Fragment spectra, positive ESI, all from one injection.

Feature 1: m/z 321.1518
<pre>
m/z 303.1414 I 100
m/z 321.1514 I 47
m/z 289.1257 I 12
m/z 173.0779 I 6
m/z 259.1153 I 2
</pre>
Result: Ion formula probably C12H26NaO8+. This ion alone may not settle the call. tR 65 s.
Annotated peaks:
321.1514: C12H26NaO8+ precursor
303.1414: C12H24NaO7+ loss of H2O
289.1257: C11H22NaO7+ loss of CH4O
173.0779: C6H14NaO4+

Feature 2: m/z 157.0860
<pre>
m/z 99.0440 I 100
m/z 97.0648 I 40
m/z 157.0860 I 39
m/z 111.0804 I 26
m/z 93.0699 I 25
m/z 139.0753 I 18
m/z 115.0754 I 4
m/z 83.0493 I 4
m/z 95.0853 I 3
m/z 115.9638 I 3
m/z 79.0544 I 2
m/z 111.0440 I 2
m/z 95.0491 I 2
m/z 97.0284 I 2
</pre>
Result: Ion formula C8H13O3+; adduct and structure open. A better scan would help confirm this. tR 65 s.
Annotated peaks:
157.0860: C8H13O3+ precursor
139.0753: C8H11O2+ loss of H2O
115.0754: C6H11O2+ loss of C2H2O
111.0804: C7H11O+ loss of CH2O2
99.0440: C5H7O2+ loss of C3H6O
97.0648: C6H9O+ loss of C2H4O2
93.0699: C7H9+ loss of CH2O2 + H2O
83.0493: C5H7O+ loss of C3H6O2

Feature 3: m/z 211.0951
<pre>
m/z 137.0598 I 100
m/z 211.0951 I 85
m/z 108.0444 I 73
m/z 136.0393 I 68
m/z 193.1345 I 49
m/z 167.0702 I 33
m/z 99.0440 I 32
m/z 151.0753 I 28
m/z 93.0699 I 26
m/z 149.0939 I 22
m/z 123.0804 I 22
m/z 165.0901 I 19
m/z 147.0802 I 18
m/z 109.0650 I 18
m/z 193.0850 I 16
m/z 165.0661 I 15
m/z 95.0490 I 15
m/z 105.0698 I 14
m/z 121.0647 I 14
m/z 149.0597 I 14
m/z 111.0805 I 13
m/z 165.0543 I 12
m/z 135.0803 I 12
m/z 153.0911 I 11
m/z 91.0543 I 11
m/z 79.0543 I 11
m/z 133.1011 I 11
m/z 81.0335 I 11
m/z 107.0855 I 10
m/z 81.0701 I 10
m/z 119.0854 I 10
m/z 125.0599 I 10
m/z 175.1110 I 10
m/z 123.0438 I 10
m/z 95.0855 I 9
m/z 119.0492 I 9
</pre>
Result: Ion formula probably C9H16NaO4+. Possibly formed in the source. tR 66 s.
Annotated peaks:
211.0951: C9H16NaO4+ precursor
153.0911: C9H13O2+ loss of H3NaO2
151.0753: C9H11O2+ loss of H5NaO2
149.0939: C8H14NaO+ loss of CH2O3
137.0598: C8H9O2+ loss of CH7NaO2
135.0803: C9H11O+ loss of H5NaO3
125.0599: C7H9O2+ loss of C2H7NaO2
123.0804: C8H11O+ loss of CH5NaO3
123.0438: C7H7O2+ loss of C2H9NaO2
121.0647: C8H9O+ loss of CH7NaO3
119.0854: C9H11+ loss of H5NaO4
119.0492: C8H7O+ loss of CH9NaO3
111.0805: C7H11O+
109.0650: C7H9O+
107.0855: C8H11+
105.0698: C8H9+
99.0440: C5H7O2+
95.0855: C7H11+
95.0490: C6H7O+
93.0699: C7H9+
91.0543: C7H7+
81.0701: C6H9+
81.0335: C5H5O+
79.0543: C6H7+

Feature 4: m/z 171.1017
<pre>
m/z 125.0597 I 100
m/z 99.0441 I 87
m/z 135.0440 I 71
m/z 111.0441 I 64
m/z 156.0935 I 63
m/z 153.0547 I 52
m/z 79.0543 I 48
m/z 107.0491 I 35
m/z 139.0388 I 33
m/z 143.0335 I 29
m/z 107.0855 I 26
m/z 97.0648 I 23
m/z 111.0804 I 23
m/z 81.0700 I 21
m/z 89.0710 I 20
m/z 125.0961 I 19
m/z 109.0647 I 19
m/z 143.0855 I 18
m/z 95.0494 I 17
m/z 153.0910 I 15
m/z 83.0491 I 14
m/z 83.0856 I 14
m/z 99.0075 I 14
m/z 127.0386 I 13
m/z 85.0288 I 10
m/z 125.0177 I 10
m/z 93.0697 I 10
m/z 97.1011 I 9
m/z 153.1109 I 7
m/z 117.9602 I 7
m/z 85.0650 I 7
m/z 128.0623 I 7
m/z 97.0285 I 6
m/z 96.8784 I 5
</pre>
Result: Ion C9H15O3+, likely [M+H]+ of C9H14O3; structure open. A better scan would help confirm this. tR 66 s.
Chance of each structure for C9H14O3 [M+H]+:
0.14 4-hydroxybut-2-enyl 2-methylbut-2-enoate, CC=C(C)C(=O)OCC=CCO
0.06 4-hydroxybut-2-enyl 3-methylbut-2-enoate, CC(C)=CC(=O)OCC=CCO
0.04 2-(Diethoxymethyl)furan, CCOC(OCC)c1ccco1
0.76 other
Annotated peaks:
153.0910: C9H13O2+ loss of H2O
127.0386: C6H7O3+ loss of C3H8
125.0961: C8H13O+ loss of CH2O2
125.0597: C7H9O2+ loss of C2H6O
111.0804: C7H11O+ loss of C2H4O2
111.0441: C6H7O2+ loss of C3H8O
109.0647: C7H9O+ loss of C2H6O2
107.0855: C8H11+ loss of CH2O2 + H2O
107.0491: C7H7O+ loss of C2H8O2
99.0441: C5H7O2+ loss of C4H8O
99.0075: C4H3O3+ loss of C5H12
97.1011: C7H13+ loss of C2H2O3
97.0648: C6H9O+ loss of C3H6O2
97.0285: C5H5O2+ loss of C4H10O
95.0494: C6H7O+ loss of C3H8O2
93.0697: C7H9+ loss of C2H6O3
85.0650: C5H9O+ loss of C4H6O2
85.0288: C4H5O2+ loss of C5H10O
83.0856: C6H11+ loss of C3H4O3
83.0491: C5H7O+ loss of C4H8O2
81.0700: C6H9+ loss of C3H6O3
79.0543: C6H7+ loss of C3H8O3

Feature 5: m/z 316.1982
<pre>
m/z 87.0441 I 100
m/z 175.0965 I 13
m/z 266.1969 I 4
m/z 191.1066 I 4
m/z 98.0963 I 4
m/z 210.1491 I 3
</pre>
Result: Ion formula probably C12H30NO8+. tR 66 s.
Annotated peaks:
87.0441: C4H7O2+

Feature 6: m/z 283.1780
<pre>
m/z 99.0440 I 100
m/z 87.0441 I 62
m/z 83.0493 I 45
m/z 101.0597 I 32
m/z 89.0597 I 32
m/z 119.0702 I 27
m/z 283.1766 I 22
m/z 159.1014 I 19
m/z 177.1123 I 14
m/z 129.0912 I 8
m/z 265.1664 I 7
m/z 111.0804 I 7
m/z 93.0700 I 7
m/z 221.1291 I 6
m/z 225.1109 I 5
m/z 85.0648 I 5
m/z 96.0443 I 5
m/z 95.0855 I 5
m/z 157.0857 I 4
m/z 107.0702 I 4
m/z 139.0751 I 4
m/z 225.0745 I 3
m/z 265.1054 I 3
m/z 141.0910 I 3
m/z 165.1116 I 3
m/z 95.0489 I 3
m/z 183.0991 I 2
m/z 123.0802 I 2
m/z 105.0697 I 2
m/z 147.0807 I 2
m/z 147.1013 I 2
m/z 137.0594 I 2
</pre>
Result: Low-mass fragments fit 119.0702 C5H11O3+, 111.0804 C7H11O+, 93.0700 C7H9+, 89.0597 C4H9O2+, 83.0493 C5H7O+. No confident formula. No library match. tR 67 s.

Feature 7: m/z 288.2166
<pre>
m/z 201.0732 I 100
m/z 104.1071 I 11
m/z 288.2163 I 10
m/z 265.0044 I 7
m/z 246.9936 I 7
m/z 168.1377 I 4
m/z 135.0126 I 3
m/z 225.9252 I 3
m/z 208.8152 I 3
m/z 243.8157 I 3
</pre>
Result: Ion formula C15H30NO4+; adduct and structure open. A better scan would help confirm this. Some main peaks are unassigned, so the spectrum may be mixed. tR 69 s.

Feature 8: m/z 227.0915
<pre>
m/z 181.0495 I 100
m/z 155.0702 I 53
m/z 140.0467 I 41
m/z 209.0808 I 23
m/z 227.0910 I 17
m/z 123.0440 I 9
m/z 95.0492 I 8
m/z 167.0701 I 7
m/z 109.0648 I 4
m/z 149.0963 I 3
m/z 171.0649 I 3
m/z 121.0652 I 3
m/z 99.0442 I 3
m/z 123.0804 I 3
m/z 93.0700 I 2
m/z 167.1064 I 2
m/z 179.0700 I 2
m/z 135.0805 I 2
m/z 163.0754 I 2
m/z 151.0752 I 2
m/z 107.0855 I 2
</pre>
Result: Tentatively COc1cc(C(=O)CCO)cc(OC)c1O or a related isomer (C11H14O5, [M+H]+). Likely class: Organooxygen compounds. tR 69 s.
Chance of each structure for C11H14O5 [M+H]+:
0.40 COc1cc(C(=O)CCO)cc(OC)c1O
0.60 other
Annotated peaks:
227.0910: C11H15O5+ precursor
209.0808: C11H13O4+ loss of H2O
181.0495: C9H9O4+ loss of C2H6O
167.0701: C9H11O3+ loss of C2H4O2
155.0702: C8H11O3+ loss of C3H4O2
140.0467: C7H8O3+•
123.0440: C7H7O2+
95.0492: C6H7O+

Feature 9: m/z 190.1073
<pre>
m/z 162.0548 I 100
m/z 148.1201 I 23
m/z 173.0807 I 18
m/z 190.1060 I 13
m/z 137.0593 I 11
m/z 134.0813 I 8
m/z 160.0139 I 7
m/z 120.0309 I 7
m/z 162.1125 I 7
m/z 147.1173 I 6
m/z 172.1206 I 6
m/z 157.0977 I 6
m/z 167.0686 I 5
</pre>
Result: Ion formula probably C8H16NO4+. A better scan would help confirm this. tR 72 s.

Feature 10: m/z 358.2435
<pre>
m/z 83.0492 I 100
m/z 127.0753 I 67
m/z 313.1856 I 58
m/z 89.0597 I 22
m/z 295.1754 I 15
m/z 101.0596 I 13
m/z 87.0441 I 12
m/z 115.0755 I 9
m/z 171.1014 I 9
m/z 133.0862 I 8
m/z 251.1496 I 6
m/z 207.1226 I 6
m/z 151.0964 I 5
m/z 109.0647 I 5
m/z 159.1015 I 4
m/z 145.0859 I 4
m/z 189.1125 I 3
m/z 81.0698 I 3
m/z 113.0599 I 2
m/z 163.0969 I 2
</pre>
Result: Ion formula probably C15H36NO8+. tR 72 s.
Annotated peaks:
313.1856: C13H29O8+ loss of C2H7N
295.1754: C13H27O7+ loss of C2H9NO
171.1014: C9H15O3+
159.1015: C8H15O3+
151.0964: C6H15O4+
145.0859: C7H13O3+
133.0862: C6H13O3+
127.0753: C7H11O2+
115.0755: C6H11O2+
109.0647: C7H9O+
101.0596: C5H9O2+
89.0597: C4H9O2+
87.0441: C4H7O2+
83.0492: C5H7O+

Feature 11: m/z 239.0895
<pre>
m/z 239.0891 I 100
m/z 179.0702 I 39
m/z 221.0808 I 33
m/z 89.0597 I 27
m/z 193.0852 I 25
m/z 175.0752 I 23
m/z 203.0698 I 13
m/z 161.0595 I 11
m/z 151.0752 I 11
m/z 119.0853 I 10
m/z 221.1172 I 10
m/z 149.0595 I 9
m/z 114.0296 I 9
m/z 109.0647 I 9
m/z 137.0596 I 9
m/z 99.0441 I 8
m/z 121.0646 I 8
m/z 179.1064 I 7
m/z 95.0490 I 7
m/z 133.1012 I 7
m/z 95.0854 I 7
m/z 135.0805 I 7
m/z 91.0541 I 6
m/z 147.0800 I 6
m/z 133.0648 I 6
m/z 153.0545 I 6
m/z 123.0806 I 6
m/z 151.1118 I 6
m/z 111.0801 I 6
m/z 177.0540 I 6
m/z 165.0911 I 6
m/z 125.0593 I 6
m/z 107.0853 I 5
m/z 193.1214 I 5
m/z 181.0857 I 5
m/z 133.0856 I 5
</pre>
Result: Ion C10H16NaO5+, likely [M+Na]+ of C10H16O5; structure open. A better scan would help confirm this. tR 74 s.
Annotated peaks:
239.0891: C10H16NaO5+ precursor
181.0857: C10H13O3+ loss of H3NaO2
179.0702: C10H11O3+ loss of H5NaO2
165.0911: C10H13O2+ loss of H3NaO3
161.0595: C10H9O2+ loss of H7NaO3
153.0545: C8H9O3+ loss of C2H7NaO2
151.0752: C9H11O2+ loss of CH5NaO3
149.0595: C9H9O2+ loss of CH7NaO3
147.0800: C10H11O+ loss of H5NaO4
137.0596: C8H9O2+
135.0805: C9H11O+
133.0856: C6H13O3+
133.0648: C9H9O+
125.0593: C7H9O2+
123.0806: C8H11O+
121.0646: C8H9O+
119.0853: C9H11+
111.0801: C7H11O+
109.0647: C7H9O+
107.0853: C8H11+
99.0441: C5H7O2+
95.0854: C7H11+
95.0490: C6H7O+
91.0541: C7H7+
89.0597: C4H9O2+

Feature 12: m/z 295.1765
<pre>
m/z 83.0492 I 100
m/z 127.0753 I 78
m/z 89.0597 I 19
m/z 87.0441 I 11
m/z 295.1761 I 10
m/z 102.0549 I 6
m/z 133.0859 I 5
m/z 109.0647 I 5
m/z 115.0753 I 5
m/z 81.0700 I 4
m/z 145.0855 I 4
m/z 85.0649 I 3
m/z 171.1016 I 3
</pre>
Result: Ion C13H27O7+, likely [M+H]+ of C13H26O7; structure open. tR 74 s.
Annotated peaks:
295.1761: C13H27O7+ precursor
133.0859: C6H13O3+
127.0753: C7H11O2+
115.0753: C6H11O2+
109.0647: C7H9O+
89.0597: C4H9O2+
87.0441: C4H7O2+
83.0492: C5H7O+
81.0700: C6H9+

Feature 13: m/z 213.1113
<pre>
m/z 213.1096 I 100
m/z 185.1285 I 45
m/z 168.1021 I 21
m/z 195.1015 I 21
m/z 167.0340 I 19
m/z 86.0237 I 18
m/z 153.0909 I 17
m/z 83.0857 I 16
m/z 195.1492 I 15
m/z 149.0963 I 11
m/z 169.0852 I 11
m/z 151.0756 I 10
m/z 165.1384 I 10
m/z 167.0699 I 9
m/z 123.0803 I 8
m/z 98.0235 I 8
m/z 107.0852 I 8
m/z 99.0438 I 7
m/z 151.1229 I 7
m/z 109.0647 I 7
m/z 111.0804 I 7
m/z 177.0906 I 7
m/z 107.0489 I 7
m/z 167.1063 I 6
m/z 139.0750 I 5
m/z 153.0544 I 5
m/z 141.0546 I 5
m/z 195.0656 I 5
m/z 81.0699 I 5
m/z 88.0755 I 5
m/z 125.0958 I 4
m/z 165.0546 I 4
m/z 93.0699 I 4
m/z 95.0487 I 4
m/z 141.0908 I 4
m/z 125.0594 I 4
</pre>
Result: Mass differences fit H2O to 195.1015, C2H6O to 167.0699, C2H4O2 to 153.0909, CH2O2 + H2O to 149.0963. Low-mass fragments fit 153.0544 C8H9O3+, 149.0963 C10H13O+, 141.0908 C8H13O2+, 141.0546 C7H9O3+, 123.0803 C8H11O+, 111.0804 C7H11O+, 109.0647 C7H9O+, 107.0852 C8H11+, 93.0699 C7H9+, 88.0755 C4H10NO+, 83.0857 C6H11+, 81.0699 C6H9+. No confident formula. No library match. tR 77 s.

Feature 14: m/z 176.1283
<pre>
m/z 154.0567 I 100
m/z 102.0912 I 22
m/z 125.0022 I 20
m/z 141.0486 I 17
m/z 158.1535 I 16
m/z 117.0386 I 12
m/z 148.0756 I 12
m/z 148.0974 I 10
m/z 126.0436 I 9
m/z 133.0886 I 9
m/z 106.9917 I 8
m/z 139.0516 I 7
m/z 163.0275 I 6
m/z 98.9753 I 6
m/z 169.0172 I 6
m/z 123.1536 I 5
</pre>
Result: Ion formula C8H18NO3+; adduct and structure open. A better scan would help confirm this. tR 77 s.

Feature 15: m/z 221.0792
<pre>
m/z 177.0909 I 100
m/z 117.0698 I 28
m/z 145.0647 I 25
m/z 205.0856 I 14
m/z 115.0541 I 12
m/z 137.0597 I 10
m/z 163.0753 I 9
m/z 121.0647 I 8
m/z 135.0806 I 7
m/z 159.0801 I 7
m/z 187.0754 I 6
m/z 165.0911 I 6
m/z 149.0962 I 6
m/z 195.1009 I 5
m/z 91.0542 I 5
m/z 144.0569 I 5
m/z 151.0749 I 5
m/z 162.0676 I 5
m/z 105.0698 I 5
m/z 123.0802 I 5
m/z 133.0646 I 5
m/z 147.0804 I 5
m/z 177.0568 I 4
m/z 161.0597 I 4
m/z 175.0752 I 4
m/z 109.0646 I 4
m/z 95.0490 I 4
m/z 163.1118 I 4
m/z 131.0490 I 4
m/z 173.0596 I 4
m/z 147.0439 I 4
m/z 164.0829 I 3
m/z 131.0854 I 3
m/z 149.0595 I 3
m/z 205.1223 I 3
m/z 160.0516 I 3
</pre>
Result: Ion formula probably C10H14NaO4+. This ion alone may not settle the call. tR 77 s.

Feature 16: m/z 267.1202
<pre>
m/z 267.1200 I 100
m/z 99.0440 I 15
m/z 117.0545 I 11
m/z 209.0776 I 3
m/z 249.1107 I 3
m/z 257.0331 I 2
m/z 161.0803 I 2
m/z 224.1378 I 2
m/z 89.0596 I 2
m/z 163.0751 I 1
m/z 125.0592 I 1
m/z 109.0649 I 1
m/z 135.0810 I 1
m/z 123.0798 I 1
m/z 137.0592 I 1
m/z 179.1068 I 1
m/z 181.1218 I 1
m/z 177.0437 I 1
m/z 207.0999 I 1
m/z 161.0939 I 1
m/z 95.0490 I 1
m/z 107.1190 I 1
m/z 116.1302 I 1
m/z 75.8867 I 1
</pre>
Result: Ion formula probably C12H20NaO5+. This ion alone may not settle the call. tR 78 s.
Annotated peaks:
267.1200: C12H20NaO5+ precursor
249.1107: C12H18NaO4+ loss of H2O
209.0776: C9H14NaO4+ loss of C3H6O
207.0999: C10H16NaO3+ loss of C2H4O2
181.1218: C11H17O2+ loss of CH3NaO3
179.1068: C11H15O2+ loss of CH5NaO3
163.0751: C10H11O2+
161.0939: C9H14NaO+
161.0803: C7H13O4+
137.0592: C8H9O2+
135.0810: C9H11O+
125.0592: C7H9O2+
123.0798: C8H11O+
117.0545: C5H9O3+
109.0649: C7H9O+
99.0440: C5H7O2+
95.0490: C6H7O+
89.0596: C4H9O2+

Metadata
Organism listed for the study: Homo sapiens
MS platform: Q Exactive
This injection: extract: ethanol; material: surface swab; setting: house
Data set: Homechem LCMS data
Accession: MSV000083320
